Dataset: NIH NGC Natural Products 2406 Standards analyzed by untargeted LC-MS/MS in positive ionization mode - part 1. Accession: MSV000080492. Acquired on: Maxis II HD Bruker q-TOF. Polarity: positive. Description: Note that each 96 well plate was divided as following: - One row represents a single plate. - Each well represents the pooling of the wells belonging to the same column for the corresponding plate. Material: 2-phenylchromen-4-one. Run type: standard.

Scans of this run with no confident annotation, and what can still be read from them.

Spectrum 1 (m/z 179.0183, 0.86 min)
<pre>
80.9934[0.074]
97.0089[0.115]
101.0031[1.000] = C2H6NaOS+
102.0073[0.146]
104.9617[0.101]
124.9680[0.157]
140.0032[0.135]
159.0098[0.184]
</pre>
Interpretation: Best ion formula, uncertain: C4H12NaO2S2+. This scan alone may not settle the call. (p = 0.64)

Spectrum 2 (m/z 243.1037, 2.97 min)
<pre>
95.0042[0.194]
105.0301[0.104]
106.0377[0.052]
119.0570[0.105]
128.0617[0.165]
129.0680[0.095] = C10H9+
130.0764[0.087]
154.0811[0.053]
155.0844[0.097] = C12H11+
157.0682[0.057]
165.0645[0.059]
171.0826[0.088]
183.0848[0.053]
185.0607[0.165] = C12H9O2+
186.0680[0.068]
199.0719[0.104]
213.0551[0.634] = C13H9O3+
214.0598[0.073]
227.0849[0.082]
228.0800[1.000]
229.0819[0.115]
243.0999[0.212] = precursor
</pre>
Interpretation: Best ion formula, uncertain: C15H15O3+. (p = 0.61).
Possible structures for C15H14O3 [M+H]+ (probability): 5,10-dimethoxy-1H-benzo[g]isochromene, COc1c2c(c(OC)c3ccccc13)COC=C2: 12%; something else: 88%

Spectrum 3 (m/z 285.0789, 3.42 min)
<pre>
115.0545[0.625] = C9H7+
139.0553[0.175] = C11H7+
140.0122[0.163]
140.0608[0.102]
141.0702[0.342] = C11H9+
142.0749[0.130]
145.0524[0.107]
155.0550[0.118]
155.0849[0.105] = C12H11+
158.0339[0.186]
169.0680[0.384]
196.0574[0.102]
197.0613[1.000] = C13H9O2+
224.0476[0.435]
224.9449[0.094]
225.0551[0.212] = C14H9O3+
239.0703[0.762] = C15H11O3+
240.0746[0.230]
243.0714[0.200]
244.0754[0.108]
267.0630[0.094] = C16H11O4+
285.0808[0.252]
</pre>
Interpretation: Best ion formula, uncertain: C16H13O5+. (p = 0.66)

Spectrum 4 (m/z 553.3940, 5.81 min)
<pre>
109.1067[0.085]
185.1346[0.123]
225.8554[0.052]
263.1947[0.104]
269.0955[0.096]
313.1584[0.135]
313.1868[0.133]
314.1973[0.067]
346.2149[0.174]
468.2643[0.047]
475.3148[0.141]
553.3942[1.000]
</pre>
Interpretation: Best ion formula, uncertain: C30H58NaO5S+. This scan alone may not settle the call.

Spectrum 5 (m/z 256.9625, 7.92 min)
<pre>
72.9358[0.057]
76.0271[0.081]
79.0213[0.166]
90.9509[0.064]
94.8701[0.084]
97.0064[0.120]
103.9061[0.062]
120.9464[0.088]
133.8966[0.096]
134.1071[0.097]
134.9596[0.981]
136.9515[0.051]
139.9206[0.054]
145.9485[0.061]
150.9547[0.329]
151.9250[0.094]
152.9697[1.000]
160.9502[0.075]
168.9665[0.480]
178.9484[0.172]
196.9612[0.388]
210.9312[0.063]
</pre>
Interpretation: Reads as inorganic or metal-containing ion. (p = 0.80)

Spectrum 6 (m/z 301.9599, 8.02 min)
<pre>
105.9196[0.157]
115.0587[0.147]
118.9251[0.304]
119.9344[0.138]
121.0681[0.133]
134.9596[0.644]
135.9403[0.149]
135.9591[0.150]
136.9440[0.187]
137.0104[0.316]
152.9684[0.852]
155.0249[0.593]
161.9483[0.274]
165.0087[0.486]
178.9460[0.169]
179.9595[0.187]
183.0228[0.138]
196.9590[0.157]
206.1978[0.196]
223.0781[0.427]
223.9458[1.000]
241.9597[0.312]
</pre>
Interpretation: Reads as inorganic or metal-containing ion. This scan alone may not settle the call. (p = 0.72)

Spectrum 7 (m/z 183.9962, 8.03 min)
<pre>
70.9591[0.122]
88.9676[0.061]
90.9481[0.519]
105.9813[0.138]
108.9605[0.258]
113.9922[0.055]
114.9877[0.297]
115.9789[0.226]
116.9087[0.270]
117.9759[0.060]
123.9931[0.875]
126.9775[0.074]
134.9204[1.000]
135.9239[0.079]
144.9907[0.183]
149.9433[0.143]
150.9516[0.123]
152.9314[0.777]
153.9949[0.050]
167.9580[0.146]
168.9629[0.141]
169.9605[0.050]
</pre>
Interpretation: Reads as inorganic or metal-containing ion. (p = 0.80)
